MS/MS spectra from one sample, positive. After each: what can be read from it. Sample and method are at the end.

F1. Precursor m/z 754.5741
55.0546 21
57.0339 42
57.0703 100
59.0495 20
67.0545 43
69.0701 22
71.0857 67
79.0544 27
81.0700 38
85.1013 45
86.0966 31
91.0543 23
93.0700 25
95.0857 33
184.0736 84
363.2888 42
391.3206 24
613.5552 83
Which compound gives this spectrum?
Ion formula probably C43H81NO7P+. (p = 0.70). RT 3.6 min.
Annotated peaks: m/z 55.0546 C4H7+; m/z 57.0339 C3H5O+; m/z 57.0703 C4H9+; m/z 59.0495 C3H7O+; m/z 67.0545 C5H7+; m/z 69.0701 C5H9+; m/z 71.0857 C5H11+; m/z 79.0544 C6H7+; m/z 81.0700 C6H9+; m/z 85.1013 C6H13+; m/z 86.0966 C5H12N+; m/z 91.0543 C7H7+; m/z 93.0700 C7H9+; m/z 95.0857 C7H11+; m/z 184.0736 C5H15NO4P+; m/z 363.2888 C23H39O3+; m/z 391.3206 C25H43O3+; m/z 613.5552 C41H73O3+

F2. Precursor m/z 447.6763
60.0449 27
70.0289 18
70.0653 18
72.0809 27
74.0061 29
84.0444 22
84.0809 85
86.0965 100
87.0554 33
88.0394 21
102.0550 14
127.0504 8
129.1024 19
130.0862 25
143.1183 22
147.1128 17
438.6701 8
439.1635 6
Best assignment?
By mass alone: 147.1128 C6H15N2O2+, 143.1183 C7H15N2O+, 130.0862 C6H12NO2+, 129.1024 C6H13N2O+, 127.0504 C5H7N2O2+, 102.0550 C4H8NO2+, 88.0394 C3H6NO2+, 87.0554 C3H7N2O+, 86.0965 C5H12N+, 84.0809 C5H10N+, 84.0444 C4H6NO+, 72.0809 C4H10N+, 70.0653 C4H8N+, 70.0289 C3H4NO+, 60.0449 C2H6NO+. Possible markers: 86.0965 (leucine or isoleucine immonium), 84.0809 (lysine or pipecolate immonium), 84.0444 (glutamate or glutamine fragment). No confident formula. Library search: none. RT 1.1 min.

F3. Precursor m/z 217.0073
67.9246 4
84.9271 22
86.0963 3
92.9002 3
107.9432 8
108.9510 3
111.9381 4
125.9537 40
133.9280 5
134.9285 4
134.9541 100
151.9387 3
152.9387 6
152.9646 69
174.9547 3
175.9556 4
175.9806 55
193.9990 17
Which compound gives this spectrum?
Likely inorganic or metal-containing ion. (p = 0.80). RT 5.8 min.

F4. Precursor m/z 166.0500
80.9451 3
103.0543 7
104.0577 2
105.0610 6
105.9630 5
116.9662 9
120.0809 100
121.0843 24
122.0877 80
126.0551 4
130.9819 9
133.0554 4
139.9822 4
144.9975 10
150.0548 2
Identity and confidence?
Ion formula probably C8H8NO3+. Some main peaks are unassigned, so the spectrum may be mixed. RT 0.7 min.

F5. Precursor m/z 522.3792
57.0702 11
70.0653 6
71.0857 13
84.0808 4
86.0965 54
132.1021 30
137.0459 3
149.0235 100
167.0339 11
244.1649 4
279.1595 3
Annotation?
By mass alone: 132.1021 C6H14NO2+, 86.0965 C5H12N+, 71.0857 C5H11+, 70.0653 C4H8N+, 57.0702 C4H9+. Possible markers: 86.0965 (leucine or isoleucine immonium). No confident formula. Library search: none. RT 0.4 min.

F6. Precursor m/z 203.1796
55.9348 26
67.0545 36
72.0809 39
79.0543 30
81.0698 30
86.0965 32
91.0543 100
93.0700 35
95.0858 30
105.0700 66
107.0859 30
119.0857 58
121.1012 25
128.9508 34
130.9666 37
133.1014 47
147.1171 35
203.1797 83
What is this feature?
Losses from the precursor: C4H8 to 147.1171. By mass alone: 147.1171 C11H15+, 133.1014 C10H13+, 121.1012 C9H13+, 119.0857 C9H11+, 107.0859 C8H11+, 105.0700 C8H9+, 95.0858 C7H11+, 93.0700 C7H9+, 91.0543 C7H7+, 81.0698 C6H9+, 79.0543 C6H7+, 67.0545 C5H7+. Possible markers: 91.0543 (benzyl or tropylium). No confident formula. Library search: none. RT 0.1 min.

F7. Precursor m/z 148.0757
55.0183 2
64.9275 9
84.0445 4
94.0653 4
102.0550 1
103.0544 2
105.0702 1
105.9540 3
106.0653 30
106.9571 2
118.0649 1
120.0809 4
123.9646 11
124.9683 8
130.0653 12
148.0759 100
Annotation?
Ion C9H10NO+, likely [M+H]+ of C9H9NO; structure open. (p = 0.73). RT 2.4 min.
Annotated peaks: m/z 55.0183 C3H3O+ loss of C6H7N; m/z 84.0445 C4H6NO+ loss of C5H4; m/z 94.0653 C6H8N+ loss of C3H2O; m/z 103.0544 C8H7+ loss of CH3NO; m/z 106.0653 C7H8N+ loss of C2H2O; m/z 120.0809 C8H10N+ loss of CO; m/z 130.0653 C9H8N+ loss of H2O; m/z 148.0759 C9H10NO+ (precursor)
Chance of each structure for C9H9NO [M+H]+: O=C1CCc2ccccc2N1 0.25; something else 0.75

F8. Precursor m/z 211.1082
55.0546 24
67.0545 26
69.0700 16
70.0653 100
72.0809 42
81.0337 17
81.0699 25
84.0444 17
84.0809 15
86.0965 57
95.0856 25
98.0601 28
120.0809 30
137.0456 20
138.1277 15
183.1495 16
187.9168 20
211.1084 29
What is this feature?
Ion formula probably C10H15N2O3+. (p = 0.84). RT 1.0 min.
Annotated peaks: m/z 55.0546 C4H7+; m/z 67.0545 C5H7+; m/z 69.0700 C5H9+; m/z 70.0653 C4H8N+; m/z 72.0809 C4H10N+; m/z 81.0337 C5H5O+; m/z 81.0699 C6H9+; m/z 84.0444 C4H6NO+; m/z 84.0809 C5H10N+; m/z 86.0965 C5H12N+; m/z 95.0856 C7H11+; m/z 98.0601 C5H8NO+; m/z 120.0809 C8H10N+ loss of C2H5NO3; m/z 211.1084 C10H15N2O3+ (precursor)
Chance of each structure for C10H14N2O3 [M+H]+: Aprobarbital, C=CCC1(C(C)C)C(=O)NC(=O)NC1=O 0.28; something else 0.72

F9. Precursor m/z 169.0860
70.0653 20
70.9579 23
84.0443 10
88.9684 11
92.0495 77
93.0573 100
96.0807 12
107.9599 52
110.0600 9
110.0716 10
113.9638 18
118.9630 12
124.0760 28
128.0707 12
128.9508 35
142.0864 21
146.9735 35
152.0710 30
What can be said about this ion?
By mass alone: 128.0707 C6H10NO2+, 124.0760 C7H10NO+, 110.0716 C5H8N3+, 110.0600 C6H8NO+, 96.0807 C6H10N+, 92.0495 C6H6N+. No confident formula. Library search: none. RT 0.7 min.

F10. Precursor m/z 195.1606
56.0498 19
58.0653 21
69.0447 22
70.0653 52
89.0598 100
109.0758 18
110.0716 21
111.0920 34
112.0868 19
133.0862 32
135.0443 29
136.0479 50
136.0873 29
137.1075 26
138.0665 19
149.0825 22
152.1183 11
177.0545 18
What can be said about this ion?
Ion formula probably C10H19N4+. A better scan would help confirm this. (p = 0.73). RT 4.2 min.
Annotated peaks: m/z 56.0498 C3H6N+; m/z 58.0653 C3H8N+; m/z 69.0447 C3H5N2+; m/z 70.0653 C4H8N+; m/z 109.0758 C6H9N2+ loss of C4H10N2; m/z 110.0716 C5H8N3+ loss of C5H11N; m/z 111.0920 C6H11N2+ loss of C4H8N2; m/z 112.0868 C5H10N3+ loss of C5H9N; m/z 136.0873 C7H10N3+ loss of C3H9N; m/z 137.1075 C8H13N2+ loss of C2H6N2; m/z 152.1183 C8H14N3+ loss of C2H5N

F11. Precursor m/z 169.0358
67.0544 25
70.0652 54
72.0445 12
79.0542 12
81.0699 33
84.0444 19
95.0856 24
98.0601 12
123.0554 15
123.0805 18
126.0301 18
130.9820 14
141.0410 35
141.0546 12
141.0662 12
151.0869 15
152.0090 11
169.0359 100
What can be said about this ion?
Composition C5H5N4O3+; not identified further. RT 0.4 min.

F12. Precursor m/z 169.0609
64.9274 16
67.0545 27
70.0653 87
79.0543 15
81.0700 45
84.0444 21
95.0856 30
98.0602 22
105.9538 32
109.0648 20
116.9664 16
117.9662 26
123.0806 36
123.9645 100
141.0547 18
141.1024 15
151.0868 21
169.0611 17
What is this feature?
By mass alone: 141.0547 C7H9O3+, 98.0602 C5H8NO+, 84.0444 C4H6NO+, 81.0700 C6H9+, 79.0543 C6H7+, 70.0653 C4H8N+, 67.0545 C5H7+. Possible markers: 84.0444 (glutamate or glutamine fragment), 70.0653 (proline immonium). No confident formula. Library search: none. RT 1.4 min.

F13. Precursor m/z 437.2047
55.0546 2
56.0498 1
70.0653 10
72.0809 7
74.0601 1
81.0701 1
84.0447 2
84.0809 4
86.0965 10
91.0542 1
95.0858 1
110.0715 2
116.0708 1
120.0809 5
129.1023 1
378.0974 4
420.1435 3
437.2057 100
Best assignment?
By mass alone: 129.1023 C6H13N2O+, 120.0809 C8H10N+, 116.0708 C5H10NO2+, 110.0715 C5H8N3+, 95.0858 C7H11+, 91.0542 C7H7+, 86.0965 C5H12N+, 84.0809 C5H10N+, 84.0447 C4H6NO+, 81.0701 C6H9+, 74.0601 C3H8NO+, 72.0809 C4H10N+, 70.0653 C4H8N+, 56.0498 C3H6N+, 55.0546 C4H7+. Possible markers: 120.0809 (phenylalanine immonium), 110.0715 (histidine immonium), 86.0965 (leucine or isoleucine immonium). No confident formula. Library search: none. RT 2.4 min.

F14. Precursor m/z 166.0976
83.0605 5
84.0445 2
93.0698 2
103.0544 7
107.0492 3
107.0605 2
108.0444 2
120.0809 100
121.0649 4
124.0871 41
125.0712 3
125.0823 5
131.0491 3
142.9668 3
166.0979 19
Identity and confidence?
Ion C8H12N3O+, likely [M+H]+ of C8H11N3O; structure open. RT 3.6 min.

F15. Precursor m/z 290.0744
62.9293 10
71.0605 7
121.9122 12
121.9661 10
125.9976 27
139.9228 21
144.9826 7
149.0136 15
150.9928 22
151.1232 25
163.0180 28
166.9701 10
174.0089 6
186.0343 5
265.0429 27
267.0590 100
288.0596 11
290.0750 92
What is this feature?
By mass alone: 71.0605 C3H7N2+. No confident formula. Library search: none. RT 5.3 min.

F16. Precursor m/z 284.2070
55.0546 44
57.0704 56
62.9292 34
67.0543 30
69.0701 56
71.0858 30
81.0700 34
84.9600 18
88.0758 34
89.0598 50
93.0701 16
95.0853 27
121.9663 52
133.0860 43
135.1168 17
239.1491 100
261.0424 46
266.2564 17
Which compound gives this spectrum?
Ion formula probably C12H30NO6+. The call may need more than this one scan. (p = 0.74). RT 6.8 min.
Annotated peaks: m/z 55.0546 C4H7+; m/z 57.0704 C4H9+; m/z 67.0543 C5H7+; m/z 69.0701 C5H9+; m/z 71.0858 C5H11+; m/z 81.0700 C6H9+; m/z 89.0598 C4H9O2+; m/z 93.0701 C7H9+; m/z 95.0853 C7H11+; m/z 133.0860 C6H13O3+; m/z 135.1168 C10H15+; m/z 239.1491 C10H23O6+ loss of C2H7N

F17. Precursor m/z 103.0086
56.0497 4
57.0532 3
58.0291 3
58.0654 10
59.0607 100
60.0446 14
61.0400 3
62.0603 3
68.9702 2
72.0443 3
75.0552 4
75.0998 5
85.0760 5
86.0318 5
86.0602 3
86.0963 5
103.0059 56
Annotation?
No confident formula. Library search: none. RT 4.6 min.

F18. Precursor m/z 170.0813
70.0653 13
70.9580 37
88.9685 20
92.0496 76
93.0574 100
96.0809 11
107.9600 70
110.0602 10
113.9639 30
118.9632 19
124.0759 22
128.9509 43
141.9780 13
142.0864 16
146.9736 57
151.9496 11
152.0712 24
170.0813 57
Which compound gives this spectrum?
Ion formula probably C8H12NO3+. Another ion of the same compound would help confirm this. RT 1.7 min.

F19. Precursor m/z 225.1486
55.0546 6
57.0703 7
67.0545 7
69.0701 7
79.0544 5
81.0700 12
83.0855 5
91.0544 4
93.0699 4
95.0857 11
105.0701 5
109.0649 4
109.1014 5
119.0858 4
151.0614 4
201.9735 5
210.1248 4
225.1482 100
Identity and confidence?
By mass alone: 119.0858 C9H11+, 109.1014 C8H13+, 109.0649 C7H9O+, 105.0701 C8H9+, 95.0857 C7H11+, 93.0699 C7H9+, 91.0544 C7H7+, 83.0855 C6H11+, 81.0700 C6H9+, 79.0544 C6H7+, 69.0701 C5H9+, 67.0545 C5H7+, 57.0703 C4H9+, 55.0546 C4H7+. Possible markers: 91.0544 (benzyl or tropylium). No confident formula. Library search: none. RT 2.8 min.

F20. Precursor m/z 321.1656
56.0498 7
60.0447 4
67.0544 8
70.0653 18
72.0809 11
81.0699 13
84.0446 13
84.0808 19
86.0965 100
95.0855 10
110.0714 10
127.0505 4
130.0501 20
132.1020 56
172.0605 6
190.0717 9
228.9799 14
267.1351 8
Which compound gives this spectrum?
Ion formula probably C13H25N2O7+. (p = 0.52). RT 0.4 min.
Annotated peaks: m/z 56.0498 C3H6N+; m/z 67.0544 C5H7+; m/z 70.0653 C4H8N+; m/z 72.0809 C4H10N+; m/z 81.0699 C6H9+; m/z 84.0446 C4H6NO+; m/z 84.0808 C5H10N+; m/z 86.0965 C5H12N+; m/z 95.0855 C7H11+; m/z 130.0501 C5H8NO3+; m/z 132.1020 C6H14NO2+; m/z 172.0605 C7H10NO4+; m/z 190.0717 C7H12NO5+; m/z 267.1351 C13H19N2O4+ loss of 3 H2O

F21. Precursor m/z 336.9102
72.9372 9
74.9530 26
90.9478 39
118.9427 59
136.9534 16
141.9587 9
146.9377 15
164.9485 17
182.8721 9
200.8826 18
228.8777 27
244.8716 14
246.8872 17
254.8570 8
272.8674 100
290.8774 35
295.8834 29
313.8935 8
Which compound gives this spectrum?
Likely inorganic or metal-containing ion. (p = 0.80). RT 6.1 min.

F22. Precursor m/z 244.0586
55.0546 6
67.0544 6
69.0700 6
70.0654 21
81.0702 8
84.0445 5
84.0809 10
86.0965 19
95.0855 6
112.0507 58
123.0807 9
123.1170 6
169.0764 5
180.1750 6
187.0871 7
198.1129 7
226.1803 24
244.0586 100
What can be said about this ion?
Ion formula probably C11H11NNaO4+. Another ion of the same compound would help confirm this. RT 2.4 min.

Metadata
Acquired on: Q Exactive
Method: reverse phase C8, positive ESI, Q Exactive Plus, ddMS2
Run type: pooled QC
Study: Mice GIMap Large-Intestine Positive
